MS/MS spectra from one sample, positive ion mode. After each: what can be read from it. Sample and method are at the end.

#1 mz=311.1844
57.0701	6	C4H9+
142.9386	100
153.0546	1
181.0496	2
209.1172	49	C12H17O3+
237.1120	53	C13H17O4+ (loss of C4H10O)
255.1225	5	C13H19O5+ (loss of C4H8)
293.1744	1
311.1831	1	C17H27O5+ (precursor)
Result: Ion C17H27O5+, likely [M+H]+ of C17H26O5; structure open. This scan alone may not settle the call. (p = 0.79). Retention time: 17.6 min.

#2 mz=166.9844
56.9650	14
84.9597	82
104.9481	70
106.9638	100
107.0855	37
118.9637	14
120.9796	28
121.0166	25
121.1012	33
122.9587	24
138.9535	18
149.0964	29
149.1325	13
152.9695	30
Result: Likely nickel adduct ion: NiC3H9O4+. (p = 0.69). Retention time: 17.5 min.

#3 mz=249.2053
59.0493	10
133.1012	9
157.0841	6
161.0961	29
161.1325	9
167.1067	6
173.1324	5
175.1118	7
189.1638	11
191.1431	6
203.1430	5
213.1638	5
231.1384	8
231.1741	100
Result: Low-mass fragments fit 59.0493 C3H7O+. Retention time: 17.5 min.

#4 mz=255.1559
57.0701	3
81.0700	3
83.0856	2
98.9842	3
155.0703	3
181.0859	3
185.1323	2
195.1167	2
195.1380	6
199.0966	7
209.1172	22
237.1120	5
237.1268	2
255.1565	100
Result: Low-mass fragments fit 83.0856 C6H11+, 57.0701 C4H9+. Retention time: 17.6 min.

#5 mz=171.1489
57.0337	4	C3H5O+
57.0701	44	C4H9+
69.0700	5	C5H9+
72.0444	19	C3H6NO+ (loss of C6H13N)
73.0284	48
83.0856	6	C6H11+ (loss of C3H8N2O)
89.0710	51	C3H9N2O+ (loss of C6H10)
101.0598	15
129.0910	4
143.0858	5
153.0910	5
156.0937	5
157.0181	8
171.1490	100	C9H19N2O+ (precursor)
Result: [M+H]+ of C9H18N2O; best candidate, uncertain: 3-Cyclohexyl-1,1-dimethylurea, CN(C)C(=O)NC1CCCCC1. This scan alone may not settle the call. (p = 0.51). Retention time: 17.7 min.
Structure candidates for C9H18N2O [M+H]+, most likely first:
  3-Cyclohexyl-1,1-dimethylurea, CN(C)C(=O)NC1CCCCC1 51%
  N,N,4,4,6-pentamethyl-5,6-dihydro-1,3-oxazin-2-amine, CC1CC(C)(C)N=C(N(C)C)O1 5%
  something else 44%

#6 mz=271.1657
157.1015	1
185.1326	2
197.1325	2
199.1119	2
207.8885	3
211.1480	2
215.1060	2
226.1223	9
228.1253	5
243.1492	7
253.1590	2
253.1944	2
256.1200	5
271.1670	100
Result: Ion formula probably C13H23N2O4+. The call may need more than this one scan. Retention time: 17.4 min.

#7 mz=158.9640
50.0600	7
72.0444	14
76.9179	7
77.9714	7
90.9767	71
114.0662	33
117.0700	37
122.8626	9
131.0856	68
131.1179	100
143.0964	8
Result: Reads as inorganic or metal-containing ion. This scan alone may not settle the call. (p = 0.70). Retention time: 17.6 min.

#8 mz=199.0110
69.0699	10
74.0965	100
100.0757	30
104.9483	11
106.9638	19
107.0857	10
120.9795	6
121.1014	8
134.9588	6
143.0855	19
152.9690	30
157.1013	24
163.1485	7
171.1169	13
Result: Likely nickel adduct ion: NiC4H13O5+. (p = 0.73). Retention time: 17.4 min.

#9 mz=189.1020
95.0854	1	C7H11+ (loss of C4H2N2O)
105.0698	1	C8H9+ (loss of C3H4N2O)
119.0855	2	C9H11+ (loss of C2H2N2O)
133.1013	3	C10H13+ (loss of CN2O)
143.0856	1
145.1011	1
147.0803	1	C10H11O+ (loss of CH2N2)
147.1168	3
161.1072	1	C10H13N2+ (loss of CO)
161.1325	1
171.1166	2
189.1022	100	C11H13N2O+ (precursor)
Result: Ion formula probably C11H13N2O+. (p = 0.79). Retention time: 17.4 min.
Structure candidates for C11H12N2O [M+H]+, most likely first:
  Antipyrine, Cc1cc(=O)n(-c2ccccc2)n1C 21%
  something else 79%

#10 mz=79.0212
61.0108	20	C2H5S+ (loss of H2O)
62.0186	4
62.9900	2
63.9978	55
79.0212	100	C2H7OS+ (precursor)
Result: C2H6OS, seen as [M+H]+; assigned to Dimethyl sulfoxide, C[S+](C)[O-]. (p = 0.90). Retention time: 17.7 min.
Structure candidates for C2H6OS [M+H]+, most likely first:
  Dimethyl sulfoxide, C[S+](C)[O-] 90%
  something else 10%

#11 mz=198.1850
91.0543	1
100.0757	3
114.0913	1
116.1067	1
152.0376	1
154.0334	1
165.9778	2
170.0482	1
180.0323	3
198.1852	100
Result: Composition C12H24NO+; not identified further. This scan alone may not settle the call. Retention time: 17.6 min.

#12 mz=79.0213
61.0108	19	C2H5S+ (loss of H2O)
62.0186	4
62.9900	2
63.9978	56
79.0212	100	C2H7OS+ (precursor)
Result: C2H6OS, seen as [M+H]+; assigned to Dimethyl sulfoxide, C[S+](C)[O-]. (p = 0.90). Retention time: 17.5 min.
Structure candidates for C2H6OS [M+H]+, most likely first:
  Dimethyl sulfoxide, C[S+](C)[O-] 90%
  something else 10%

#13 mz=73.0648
53.0024	1
53.0388	4
55.0544	100	C4H7+ (loss of H2O)
58.0415	3
73.0648	58	C4H9O+ (precursor)
Result: Ion C4H9O+, likely [M+H]+ of C4H8O; structure open. Class: Organooxygen compounds. (p = 0.95). Retention time: 17.6 min.
Structure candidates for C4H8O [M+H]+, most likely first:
  Butanone, CCC(C)=O 47%
  2-methylpropanal, CC(C)C=O 11%
  something else 42%

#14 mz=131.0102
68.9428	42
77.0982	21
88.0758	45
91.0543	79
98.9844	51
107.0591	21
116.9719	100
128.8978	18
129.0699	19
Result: Reads as inorganic or metal-containing ion. This scan alone may not settle the call. (p = 0.65). Retention time: 17.4 min.

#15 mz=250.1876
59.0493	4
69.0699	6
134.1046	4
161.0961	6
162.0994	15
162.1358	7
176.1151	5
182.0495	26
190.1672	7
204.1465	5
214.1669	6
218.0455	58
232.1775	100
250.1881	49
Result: Ion formula probably C16H25O2+. What was isolated is the M+1 isotope of that ion. Retention time: 17.5 min.

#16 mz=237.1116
57.0701	53	C4H9+
95.0855	53	C7H11+
109.1013	72	C8H13+
119.0856	46	C9H11+
121.1012	49	C9H13+
159.1170	49	C12H15+ (loss of CH2O4)
163.0392	74	C9H7O3+ (loss of C4H10O)
177.1276	43
179.1432	40
201.1639	57
219.1384	77
219.1742	100
223.0635	40
237.1111	57	C13H17O4+ (precursor)
Result: Composition C13H17O4+; not identified further. This scan alone may not settle the call. (p = 0.97). Retention time: 17.6 min.

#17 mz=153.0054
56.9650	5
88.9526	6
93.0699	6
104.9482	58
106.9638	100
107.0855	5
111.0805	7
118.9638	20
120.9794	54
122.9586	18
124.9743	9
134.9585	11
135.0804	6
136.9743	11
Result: Reads as inorganic or metal-containing ion. This scan alone may not settle the call. (p = 0.78). Retention time: 17.6 min.

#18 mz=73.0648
53.0024	1
53.0388	3
55.0544	100	C4H7+ (loss of H2O)
58.0415	3
73.0648	57	C4H9O+ (precursor)
Result: Ion C4H9O+, likely [M+H]+ of C4H8O; structure open. Class: Organooxygen compounds. (p = 0.95). Retention time: 17.4 min.
Structure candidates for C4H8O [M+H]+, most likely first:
  Butanone, CCC(C)=O 47%
  2-methylpropanal, CC(C)C=O 11%
  something else 42%

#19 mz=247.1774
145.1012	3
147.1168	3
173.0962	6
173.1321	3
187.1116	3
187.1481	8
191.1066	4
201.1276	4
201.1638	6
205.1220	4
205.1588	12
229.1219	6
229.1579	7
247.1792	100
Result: Ion formula probably C13H24N2NaO+. This ion alone may not settle the call. Retention time: 17.4 min.

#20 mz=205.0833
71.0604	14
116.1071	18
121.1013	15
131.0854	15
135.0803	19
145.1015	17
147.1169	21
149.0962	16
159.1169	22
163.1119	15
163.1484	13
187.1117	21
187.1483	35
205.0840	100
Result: Composition C10H14NaO3+; not identified further. This ion alone may not settle the call. Retention time: 17.6 min.

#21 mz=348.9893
62.9819	14
95.0855	7	C7H11+
139.0154	49
153.0158	7
196.9737	18
213.1272	6
215.0237	8
215.9637	6
244.9438	19
272.9817	100
285.1843	15
313.1787	11
331.1885	19
348.9887	75	C9H18Cl3NaO4P+ (precursor)
Result: [M+Na]+ of C9H18Cl3O4P; probably Tris(1-chloro-2-propyl)phosphate, CC(CCl)OP(=O)(OC(C)CCl)OC(C)CCl or a near isomer. Class: Organic phosphoric acids and derivatives. (p = 0.79). Retention time: 17.4 min.
Structure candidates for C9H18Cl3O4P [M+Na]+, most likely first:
  Tris(1-chloro-2-propyl)phosphate, CC(CCl)OP(=O)(OC(C)CCl)OC(C)CCl 35%
  Tris(3-chloropropyl) phosphate, O=P(OCCCCl)(OCCCCl)OCCCCl 7%
  Tris(2-chloropropyl) phosphate, CC(Cl)COP(=O)(OCC(C)Cl)OCC(C)Cl 5%
  something else 53%

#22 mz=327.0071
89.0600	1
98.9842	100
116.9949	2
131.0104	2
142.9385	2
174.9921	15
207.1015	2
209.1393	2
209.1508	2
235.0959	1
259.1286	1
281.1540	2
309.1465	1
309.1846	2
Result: Composition C9H19Cl3O4P+; not identified further. Class: Organic phosphoric acids and derivatives. This scan alone may not settle the call. (p = 0.96). Retention time: 17.5 min.

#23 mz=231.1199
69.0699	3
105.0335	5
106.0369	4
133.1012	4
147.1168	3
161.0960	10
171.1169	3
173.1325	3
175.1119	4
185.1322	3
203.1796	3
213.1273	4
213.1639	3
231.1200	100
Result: Low-mass fragments fit 173.1325 C13H17+, 171.1169 C13H15+, 147.1168 C11H15+, 133.1012 C10H13+, 69.0699 C5H9+. Retention time: 17.5 min.

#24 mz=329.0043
98.9842	100	C2H4KO2+
116.9950	2
131.0103	2
142.9385	5	C3H4KS2+
161.0963	2
174.9923	10
176.9893	3
209.0817	4
257.1523	1
283.1689	2
293.1530	1
311.1257	5
311.1634	3
311.1998	2
Result: Ion C10H14KN2O4S2+, likely [M+K]+ of C10H14N2O4S2; structure open. Class: Benzene and substituted derivatives. This scan alone may not settle the call. (p = 0.92). Retention time: 17.5 min.

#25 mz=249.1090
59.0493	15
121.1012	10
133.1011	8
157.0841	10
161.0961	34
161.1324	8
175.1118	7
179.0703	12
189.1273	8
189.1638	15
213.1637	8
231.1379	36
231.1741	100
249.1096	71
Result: Ion formula probably C12H18NaO4+. This ion alone may not settle the call. Retention time: 17.5 min.

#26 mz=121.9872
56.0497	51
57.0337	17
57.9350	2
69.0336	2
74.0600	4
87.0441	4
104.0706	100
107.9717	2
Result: Reads as inorganic or metal-containing ion. This scan alone may not settle the call. (p = 0.72). Retention time: 17.4 min.

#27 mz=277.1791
97.0649	7	C6H9O+
109.0648	16	C7H9O+
111.0804	4	C7H11O+
121.0647	4	C8H9O+
121.1012	12	C9H13+
123.0805	28	C8H11O+
139.1116	6	C9H15O+
149.0963	4	C10H13O+
167.1065	6	C10H15O2+
173.1324	4	C13H17+
213.1636	19	C16H21+ (loss of CH2O2 + H2O)
231.1742	60	C16H23O+ (loss of CH2O2)
259.1689	7	C17H23O2+ (loss of H2O)
277.1788	100	C17H25O3+ (precursor)
Result: [M+H]+ of C17H24O3; best candidate, uncertain: 13-Keto-8(14)-Podocarpen-18-oic acid, CC1(C(=O)O)CCCC2(C)C3CCC(=O)C=C3CCC12. (p = 0.59). Retention time: 17.4 min.
Structure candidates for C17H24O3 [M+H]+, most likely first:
  13-Keto-8(14)-Podocarpen-18-oic acid, CC1(C(=O)O)CCCC2(C)C3CCC(=O)C=C3CCC12 59%
  CC1(C(=O)O)CCC2C(CCC3=CC(=O)CCC32C)C1 4%
  CC(C)=C1CC(C)(C(=O)O)C23CCCC12CC(=O)CC3 3%
  something else 34%

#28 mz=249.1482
59.0493	14	C3H7O+
133.1011	13	C10H13+
161.0962	33	C11H13O+ (loss of C4H8O2)
173.1326	14	C13H17+ (loss of C2H4O3)
175.1482	13	C13H19+ (loss of C2H2O3)
179.0702	14	C10H11O3+ (loss of C5H10)
187.1482	19	C14H19+ (loss of CH2O3)
189.1274	21	C13H17O+ (loss of C2H4O2)
189.1638	35
191.1431	18	C13H19O+ (loss of C2H2O2)
207.1744	16
231.1379	48	C15H19O2+ (loss of H2O)
231.1742	100
249.1474	56	C15H21O3+ (precursor)
Result: Ion C15H21O3+, likely [M+H]+ of C15H20O3; structure open. (p = 0.83). Retention time: 17.6 min.

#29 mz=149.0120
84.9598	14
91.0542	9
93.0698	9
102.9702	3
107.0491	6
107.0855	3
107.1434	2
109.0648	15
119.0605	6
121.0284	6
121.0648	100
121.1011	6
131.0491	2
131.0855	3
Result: No confident match or formula. Retention time: 17.5 min.

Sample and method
Mass spectrometer: Q Exactive HF
This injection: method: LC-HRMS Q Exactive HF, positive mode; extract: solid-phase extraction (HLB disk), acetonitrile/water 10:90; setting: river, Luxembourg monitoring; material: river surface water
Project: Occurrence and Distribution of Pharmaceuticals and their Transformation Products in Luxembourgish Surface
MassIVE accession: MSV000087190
